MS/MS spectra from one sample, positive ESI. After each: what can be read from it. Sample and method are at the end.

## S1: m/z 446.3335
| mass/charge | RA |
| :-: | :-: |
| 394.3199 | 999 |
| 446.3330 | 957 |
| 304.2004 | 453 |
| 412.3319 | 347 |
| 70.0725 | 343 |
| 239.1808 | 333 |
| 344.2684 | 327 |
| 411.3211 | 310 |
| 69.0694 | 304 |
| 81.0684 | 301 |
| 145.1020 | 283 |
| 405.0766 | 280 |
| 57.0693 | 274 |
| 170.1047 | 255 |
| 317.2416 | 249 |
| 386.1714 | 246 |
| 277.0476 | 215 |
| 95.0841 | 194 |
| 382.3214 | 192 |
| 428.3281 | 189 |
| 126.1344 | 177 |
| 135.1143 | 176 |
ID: Tentative composition C28H45O4+. What was isolated is the M+1 isotope of that ion. RT 14.4 min.

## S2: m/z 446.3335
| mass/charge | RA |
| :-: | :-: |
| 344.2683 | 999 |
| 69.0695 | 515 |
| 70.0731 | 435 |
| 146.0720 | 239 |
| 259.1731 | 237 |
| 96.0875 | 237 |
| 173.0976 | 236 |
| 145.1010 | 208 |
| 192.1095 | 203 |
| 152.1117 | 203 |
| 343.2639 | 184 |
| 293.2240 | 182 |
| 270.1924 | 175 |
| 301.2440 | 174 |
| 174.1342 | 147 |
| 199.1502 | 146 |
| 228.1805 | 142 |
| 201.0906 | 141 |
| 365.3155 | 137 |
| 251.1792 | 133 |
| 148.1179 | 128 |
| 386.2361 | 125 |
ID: Ion formula C28H45O4+; adduct and structure open. What was isolated is the M+1 isotope of that ion. RT 14.4 min.

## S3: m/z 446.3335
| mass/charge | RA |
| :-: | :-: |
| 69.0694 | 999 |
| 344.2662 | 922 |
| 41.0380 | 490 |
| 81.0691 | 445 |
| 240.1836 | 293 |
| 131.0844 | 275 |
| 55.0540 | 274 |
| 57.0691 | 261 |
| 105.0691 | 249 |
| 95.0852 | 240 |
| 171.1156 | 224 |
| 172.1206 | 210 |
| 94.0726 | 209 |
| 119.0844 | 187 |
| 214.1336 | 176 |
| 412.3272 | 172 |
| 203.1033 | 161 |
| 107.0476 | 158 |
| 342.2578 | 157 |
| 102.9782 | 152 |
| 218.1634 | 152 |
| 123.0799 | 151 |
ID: Tentative composition C28H45O4+. What was isolated is the M+1 isotope of that ion. (p = 0.69). RT 14.4 min.

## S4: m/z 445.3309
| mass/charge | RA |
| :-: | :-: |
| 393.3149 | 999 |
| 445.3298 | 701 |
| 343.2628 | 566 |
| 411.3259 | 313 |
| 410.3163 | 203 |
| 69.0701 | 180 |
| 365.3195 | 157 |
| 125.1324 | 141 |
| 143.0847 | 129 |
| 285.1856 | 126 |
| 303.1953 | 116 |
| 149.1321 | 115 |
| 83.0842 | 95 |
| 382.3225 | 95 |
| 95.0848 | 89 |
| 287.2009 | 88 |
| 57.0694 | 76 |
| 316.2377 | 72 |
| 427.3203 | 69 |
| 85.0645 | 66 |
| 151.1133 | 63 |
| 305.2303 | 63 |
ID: Ion formula C28H45O4+; adduct and structure open. (p = 0.95). RT 14.4 min.
Assigned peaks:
57.0694 C4H9+
69.0701 C5H9+
85.0645 C5H9O+
95.0848 C7H11+
125.1324 C9H17+
143.0847 C11H11+
149.1321 C11H17+
287.2009 C19H27O2+
303.1953 C19H27O3+
343.2628 C23H35O2+
365.3195 C27H41+ (CH4O4 lost)
410.3163 C28H42O2+•
427.3203 C28H43O3+ (H2O lost)
445.3298 C28H45O4+ (precursor)

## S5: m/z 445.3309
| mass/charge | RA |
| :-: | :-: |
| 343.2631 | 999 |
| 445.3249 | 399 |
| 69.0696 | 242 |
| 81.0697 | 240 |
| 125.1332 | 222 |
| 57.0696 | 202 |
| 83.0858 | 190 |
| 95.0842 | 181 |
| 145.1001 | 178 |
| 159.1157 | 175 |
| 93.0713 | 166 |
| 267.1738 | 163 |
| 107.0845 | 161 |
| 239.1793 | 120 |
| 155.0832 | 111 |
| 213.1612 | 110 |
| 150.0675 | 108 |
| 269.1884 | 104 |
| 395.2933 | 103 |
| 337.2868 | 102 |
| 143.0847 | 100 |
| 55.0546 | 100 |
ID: C28H45O4+; most likely C28H44O4 as [M+H]+. No structure assigned. (p = 0.75). RT 14.5 min.
Assigned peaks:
55.0546 C4H7+
57.0696 C4H9+
69.0696 C5H9+
81.0697 C6H9+
83.0858 C6H11+
107.0845 C8H11+
143.0847 C11H11+
145.1001 C11H13+
150.0675 C9H10O2+•
159.1157 C12H15+
239.1793 C18H23+
269.1884 C19H25O+
337.2868 C25H37+
343.2631 C23H35O2+
395.2933 C27H39O2+ (CH6O2 lost)
445.3249 C28H45O4+ (precursor)

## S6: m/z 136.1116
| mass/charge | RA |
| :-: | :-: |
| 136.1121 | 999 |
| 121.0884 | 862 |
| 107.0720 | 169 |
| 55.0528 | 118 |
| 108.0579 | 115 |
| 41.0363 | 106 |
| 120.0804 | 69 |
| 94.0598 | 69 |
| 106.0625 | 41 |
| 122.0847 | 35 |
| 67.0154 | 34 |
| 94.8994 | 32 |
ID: Ion formula C9H14N+; adduct and structure open. A better scan would help confirm this. (p = 0.98). RT 14.5 min.
Assigned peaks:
107.0720 C7H9N+•
120.0804 C8H10N+ (CH4 lost)
121.0884 C8H11N+•
136.1121 C9H14N+ (precursor)

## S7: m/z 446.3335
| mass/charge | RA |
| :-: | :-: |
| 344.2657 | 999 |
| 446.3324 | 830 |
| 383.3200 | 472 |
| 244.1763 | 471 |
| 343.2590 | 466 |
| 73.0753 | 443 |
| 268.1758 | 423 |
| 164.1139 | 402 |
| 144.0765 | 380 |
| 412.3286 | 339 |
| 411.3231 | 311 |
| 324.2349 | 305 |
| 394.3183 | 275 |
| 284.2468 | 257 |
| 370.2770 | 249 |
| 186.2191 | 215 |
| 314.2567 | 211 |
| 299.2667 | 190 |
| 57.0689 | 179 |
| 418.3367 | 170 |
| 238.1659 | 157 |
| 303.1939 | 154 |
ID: Tentative composition C28H45O4+. What was isolated is the M+1 isotope of that ion. RT 14.5 min.

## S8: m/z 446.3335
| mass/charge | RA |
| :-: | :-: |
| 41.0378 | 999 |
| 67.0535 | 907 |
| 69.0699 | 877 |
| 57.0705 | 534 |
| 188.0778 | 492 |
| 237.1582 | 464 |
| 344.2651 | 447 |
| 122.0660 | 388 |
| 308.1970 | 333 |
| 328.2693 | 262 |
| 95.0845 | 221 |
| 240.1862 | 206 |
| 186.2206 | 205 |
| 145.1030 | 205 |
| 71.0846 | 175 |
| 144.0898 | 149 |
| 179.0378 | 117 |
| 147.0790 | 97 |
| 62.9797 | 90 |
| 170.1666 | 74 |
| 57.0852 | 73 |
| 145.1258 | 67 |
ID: Low-mass fragments fit 95.0845 C7H11+, 71.0846 C5H11+, 69.0699 C5H9+, 67.0535 C5H7+, 57.0705 C4H9+, 41.0378 C3H5+. RT 14.5 min.

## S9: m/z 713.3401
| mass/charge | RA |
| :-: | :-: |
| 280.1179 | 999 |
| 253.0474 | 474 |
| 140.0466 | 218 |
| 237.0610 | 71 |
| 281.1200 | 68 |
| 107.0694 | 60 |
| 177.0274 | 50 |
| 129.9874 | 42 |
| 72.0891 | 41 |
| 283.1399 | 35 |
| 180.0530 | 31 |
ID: Low-mass fragments fit 107.0694 C4H11O3+. Ranked ion formulas (unconfirmed): C39H50N2NaO9+, score 0.15. RT 14.5 min.

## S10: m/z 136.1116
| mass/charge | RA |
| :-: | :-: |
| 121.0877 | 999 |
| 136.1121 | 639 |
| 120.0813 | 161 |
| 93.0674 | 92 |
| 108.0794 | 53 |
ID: Ion formula C9H14N+; adduct and structure open. A better scan would help confirm this. (p = 0.98). RT 14.6 min.
Assigned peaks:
120.0813 C8H10N+ (CH4 lost)
121.0877 C8H11N+•
136.1121 C9H14N+ (precursor)

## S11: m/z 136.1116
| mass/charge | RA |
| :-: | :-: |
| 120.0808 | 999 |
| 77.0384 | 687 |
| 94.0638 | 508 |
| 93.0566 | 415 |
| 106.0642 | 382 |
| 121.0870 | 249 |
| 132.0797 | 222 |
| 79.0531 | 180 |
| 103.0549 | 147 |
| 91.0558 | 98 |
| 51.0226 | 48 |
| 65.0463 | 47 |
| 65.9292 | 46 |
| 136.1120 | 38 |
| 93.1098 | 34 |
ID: Ion formula C9H14N+; adduct and structure open. A better scan would help confirm this. (p = 0.98). RT 14.6 min.
Assigned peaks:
51.0226 C4H3+ (C5H11N lost)
77.0384 C6H5+ (C3H9N lost)
79.0531 C6H7+ (C3H7N lost)
93.0566 C6H7N+•
106.0642 C7H8N+ (C2H6 lost)
120.0808 C8H10N+ (CH4 lost)
136.1120 C9H14N+ (precursor)

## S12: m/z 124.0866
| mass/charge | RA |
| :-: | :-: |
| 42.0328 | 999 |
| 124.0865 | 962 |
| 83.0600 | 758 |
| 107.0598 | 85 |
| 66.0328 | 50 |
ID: Ion formula C6H10N3+; adduct and structure open. A better scan would help confirm this. (p = 0.98). RT 14.7 min.
Assigned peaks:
42.0328 C2H4N+ (C4H6N2 lost)
66.0328 C4H4N+ (C2H6N2 lost)
83.0600 C4H7N2+ (C2H3N lost)
107.0598 C6H7N2+ (NH3 lost)
124.0865 C6H10N3+ (precursor)

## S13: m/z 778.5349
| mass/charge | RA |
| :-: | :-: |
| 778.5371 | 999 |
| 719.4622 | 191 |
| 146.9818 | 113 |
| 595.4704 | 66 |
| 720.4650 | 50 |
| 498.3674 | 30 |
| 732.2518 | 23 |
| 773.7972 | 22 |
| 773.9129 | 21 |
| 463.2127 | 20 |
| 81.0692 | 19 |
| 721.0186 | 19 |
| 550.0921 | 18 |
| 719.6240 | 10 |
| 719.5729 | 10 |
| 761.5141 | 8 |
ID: C42H78NNaO8P+; most likely C42H78NO8P as [M+Na]+. No structure assigned. Likely class: Glycerophospholipids. A better scan would help confirm this. (p = 0.88). RT 14.9 min.
Assigned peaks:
81.0692 C6H9+
146.9818 C2H5NaO4P+
719.4622 C39H69NaO8P+ (C3H9N lost)
778.5371 C42H78NNaO8P+ (precursor)

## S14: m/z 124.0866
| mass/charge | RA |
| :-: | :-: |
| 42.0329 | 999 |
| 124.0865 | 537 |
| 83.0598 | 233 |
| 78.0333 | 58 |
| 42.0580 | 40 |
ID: C6H10N3+; most likely C6H9N3 as [M+H]+. No structure assigned. A better scan would help confirm this. (p = 0.81). RT 14.9 min.
Candidates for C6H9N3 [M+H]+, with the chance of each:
2,4,6-trimethyl-1,3,5-triazine, Cc1nc(C)nc(C)n1: 0.28
something else: 0.72
Assigned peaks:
42.0329 C2H4N+ (C4H6N2 lost)
78.0333 C5H4N+ (CH6N2 lost)
83.0598 C4H7N2+ (C2H3N lost)
124.0865 C6H10N3+ (precursor)

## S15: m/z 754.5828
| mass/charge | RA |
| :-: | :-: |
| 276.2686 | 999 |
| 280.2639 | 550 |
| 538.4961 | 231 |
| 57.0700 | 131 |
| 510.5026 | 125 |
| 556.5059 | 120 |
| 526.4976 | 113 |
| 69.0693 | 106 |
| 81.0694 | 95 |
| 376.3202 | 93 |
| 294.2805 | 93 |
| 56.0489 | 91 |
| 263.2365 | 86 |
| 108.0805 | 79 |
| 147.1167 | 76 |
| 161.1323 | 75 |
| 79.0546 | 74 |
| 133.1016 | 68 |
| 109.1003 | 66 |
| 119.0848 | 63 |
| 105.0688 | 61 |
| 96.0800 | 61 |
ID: C43H80NO9+; most likely C43H79NO9 as [M+H]+. No structure assigned. (p = 0.90). RT 15.0 min.
Assigned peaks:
56.0489 C3H6N+
57.0700 C4H9+
69.0693 C5H9+
79.0546 C6H7+
81.0694 C6H9+
96.0800 C6H10N+
105.0688 C8H9+
108.0805 C7H10N+
109.1003 C8H13+
119.0848 C9H11+
133.1016 C10H13+
147.1167 C11H15+
161.1323 C12H17+
263.2365 C18H31O+
276.2686 C19H34N+
280.2639 C18H34NO+
376.3202 C24H42NO2+
510.5026 C36H64N+
526.4976 C36H64NO+
556.5059 C37H66NO2+

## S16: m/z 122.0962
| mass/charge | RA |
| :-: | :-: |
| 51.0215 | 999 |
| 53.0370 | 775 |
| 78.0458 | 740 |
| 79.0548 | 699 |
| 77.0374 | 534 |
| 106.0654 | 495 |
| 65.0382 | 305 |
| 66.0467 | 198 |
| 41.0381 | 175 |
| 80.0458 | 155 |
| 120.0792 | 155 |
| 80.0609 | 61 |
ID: Ion formula C8H12N+; adduct and structure open. Likely class: Pyridines and derivatives. A better scan would help confirm this. (p = 0.98). RT 15.0 min.
Assigned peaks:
41.0381 C3H5+ (C5H7N lost)
65.0382 C5H5+ (C3H7N lost)
77.0374 C6H5+ (C2H7N lost)
78.0458 C6H6+•
79.0548 C6H7+ (C2H5N lost)
106.0654 C7H8N+ (CH4 lost)

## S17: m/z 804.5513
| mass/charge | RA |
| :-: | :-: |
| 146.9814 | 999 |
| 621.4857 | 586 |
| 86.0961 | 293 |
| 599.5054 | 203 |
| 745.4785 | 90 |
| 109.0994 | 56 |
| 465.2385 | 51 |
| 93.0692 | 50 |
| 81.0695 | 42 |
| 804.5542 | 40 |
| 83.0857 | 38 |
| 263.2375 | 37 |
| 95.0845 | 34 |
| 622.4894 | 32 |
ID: A weak lead: PC 36:4, C44H80NO8P, [M+Na]+. (p = 0.59). RT 15.0 min.
Assigned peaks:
81.0695 C6H9+
86.0961 C5H12N+
93.0692 C7H9+
146.9814 C2H5NaO4P+
599.5054 C42H65NO+•
745.4785 C41H71NaO8P+ (C3H9N lost)
804.5542 C44H80NNaO8P+ (precursor)

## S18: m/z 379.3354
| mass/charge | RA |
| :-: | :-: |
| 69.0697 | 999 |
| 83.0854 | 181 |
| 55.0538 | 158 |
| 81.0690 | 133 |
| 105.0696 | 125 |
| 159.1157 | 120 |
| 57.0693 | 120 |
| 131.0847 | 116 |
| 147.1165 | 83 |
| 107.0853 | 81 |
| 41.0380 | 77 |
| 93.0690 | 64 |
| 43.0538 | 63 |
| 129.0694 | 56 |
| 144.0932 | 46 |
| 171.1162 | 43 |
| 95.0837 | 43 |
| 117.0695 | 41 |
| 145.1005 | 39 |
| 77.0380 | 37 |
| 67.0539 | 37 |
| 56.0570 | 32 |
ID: Ion formula C28H43+; adduct and structure open. Likely class: Steroids and steroid derivatives. A better scan would help confirm this. (p = 0.98). RT 15.0 min.
Candidates, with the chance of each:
Ergosterol, CC(C)C(C)C=CC(C)C1CCC2C3=CC=C4CC(O)CCC4(C)C3CCC21C as [M+H-H2O]+: 0.23
CC(C)C(C)C=CC(C)C1CCC2C3C(O)C=C4CC(O)CCC4(C)C3CCC12C as [M+H-2H2O]+: 0.07
CC1=C(C=CC2=CCCC3(C)C2CCC3C(C)C=CC(C)C(C)C)CC(O)CC1 as [M+H-H2O]+: 0.04
ergosta-7,22-diene-3beta,6beta-diol, CC(C)C(C)C=CC(C)C1CCC2C3=CC(O)C4CC(O)CCC4(C)C3CCC21C as [M+H-2H2O]+: 0.03
something else: 0.63
Assigned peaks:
41.0380 C3H5+
43.0538 C3H7+
55.0538 C4H7+
57.0693 C4H9+
69.0697 C5H9+
81.0690 C6H9+
83.0854 C6H11+
93.0690 C7H9+
105.0696 C8H9+
107.0853 C8H11+
117.0695 C9H9+
129.0694 C10H9+
131.0847 C10H11+
147.1165 C11H15+
159.1157 C12H15+
171.1162 C13H15+

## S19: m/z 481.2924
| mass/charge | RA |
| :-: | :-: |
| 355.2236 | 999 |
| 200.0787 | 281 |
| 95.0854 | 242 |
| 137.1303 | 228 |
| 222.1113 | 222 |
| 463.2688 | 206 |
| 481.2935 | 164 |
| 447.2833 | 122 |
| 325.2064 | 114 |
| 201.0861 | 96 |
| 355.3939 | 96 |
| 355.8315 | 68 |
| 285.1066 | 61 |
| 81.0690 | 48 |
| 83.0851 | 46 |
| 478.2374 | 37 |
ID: C28H42NaO5+; most likely C28H42O5 as [M+Na]+. No structure assigned. Likely class: Prenol lipids. A better scan would help confirm this. (p = 0.76). RT 15.1 min.
Candidates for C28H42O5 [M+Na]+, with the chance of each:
Chaxine B, CC(C)C(C)C=CC(C)C1CCC2C(=CC(=O)OC3(C)CCC(O)CC3=O)C(=O)CCC21C: 0.29
CC(C)C(C)C=CC(C)C1CCC2C(=CC(=O)OC3CCC(C)(O)C(=O)C3)C(=O)CCC21C: 0.04
something else: 0.67
Assigned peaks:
81.0690 C6H9+
83.0851 C6H11+
95.0854 C7H11+
355.2236 C21H32NaO3+
481.2935 C28H42NaO5+ (precursor)

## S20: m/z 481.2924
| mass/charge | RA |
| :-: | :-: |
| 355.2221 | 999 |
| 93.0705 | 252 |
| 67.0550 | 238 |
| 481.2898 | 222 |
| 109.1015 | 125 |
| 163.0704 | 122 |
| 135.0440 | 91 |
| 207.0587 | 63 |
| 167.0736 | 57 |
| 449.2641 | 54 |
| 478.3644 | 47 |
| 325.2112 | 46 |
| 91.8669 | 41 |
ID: C28H42NaO5+; most likely C28H42O5 as [M+Na]+. No structure assigned. Likely class: Prenol lipids. A better scan would help confirm this. (p = 0.75). RT 15.1 min.
Candidates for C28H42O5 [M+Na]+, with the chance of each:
Chaxine B, CC(C)C(C)C=CC(C)C1CCC2C(=CC(=O)OC3(C)CCC(O)CC3=O)C(=O)CCC21C: 0.29
CC(C)C(C)C=CC(C)C1CCC2C(=CC(=O)OC3CCC(C)(O)C(=O)C3)C(=O)CCC21C: 0.04
something else: 0.67
Assigned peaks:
93.0705 C7H9+
109.1015 C8H13+
135.0440 C8H7O2+
325.2112 C20H30NaO2+
355.2221 C21H32NaO3+
449.2641 C27H38NaO4+ (CH4O lost)
481.2898 C28H42NaO5+ (precursor)

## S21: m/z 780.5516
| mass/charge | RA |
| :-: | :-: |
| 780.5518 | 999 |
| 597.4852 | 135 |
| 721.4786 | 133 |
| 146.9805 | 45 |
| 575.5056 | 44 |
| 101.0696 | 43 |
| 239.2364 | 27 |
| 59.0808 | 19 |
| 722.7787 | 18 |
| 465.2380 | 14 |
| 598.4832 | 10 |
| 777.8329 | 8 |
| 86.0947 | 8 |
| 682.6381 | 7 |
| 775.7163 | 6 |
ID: C42H80NNaO8P+; most likely C42H80NO8P as [M+Na]+. No structure assigned. Likely class: Glycerophospholipids. (p = 0.79). RT 15.2 min.
Assigned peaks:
146.9805 C2H5NaO4P+
239.2364 C16H31O+
465.2380 C23H39NaO6P+
575.5056 C40H65NO+•
721.4786 C39H71NaO8P+ (C3H9N lost)
780.5518 C42H80NNaO8P+ (precursor)

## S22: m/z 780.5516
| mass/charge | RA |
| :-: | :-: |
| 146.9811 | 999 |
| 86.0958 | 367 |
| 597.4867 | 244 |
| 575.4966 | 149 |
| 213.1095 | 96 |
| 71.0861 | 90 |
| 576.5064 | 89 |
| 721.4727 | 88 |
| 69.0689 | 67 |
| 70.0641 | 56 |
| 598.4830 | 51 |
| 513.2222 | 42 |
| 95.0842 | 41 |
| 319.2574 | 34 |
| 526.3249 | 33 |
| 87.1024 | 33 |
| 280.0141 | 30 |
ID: C42H80NNaO8P+; most likely C42H80NO8P as [M+Na]+. No structure assigned. Likely class: Glycerophospholipids. (p = 0.80). RT 15.2 min.
Assigned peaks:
69.0689 C5H9+
70.0641 C4H8N+
71.0861 C5H11+
86.0958 C5H12N+
146.9811 C2H5NaO4P+
213.1095 C9H18NaO4+
575.4966 C35H68NaO4+
597.4867 C39H65O4+
721.4727 C39H71NaO8P+ (C3H9N lost)

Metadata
Source: Aspergillus section Flavi
MS platform: Agilent Quadrupole Time-of-Flight LC/MS
Material: agar culture plugs
Medium: Czapek yeast agar (CYA)
Extract: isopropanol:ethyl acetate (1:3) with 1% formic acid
Time: 7 days
Title: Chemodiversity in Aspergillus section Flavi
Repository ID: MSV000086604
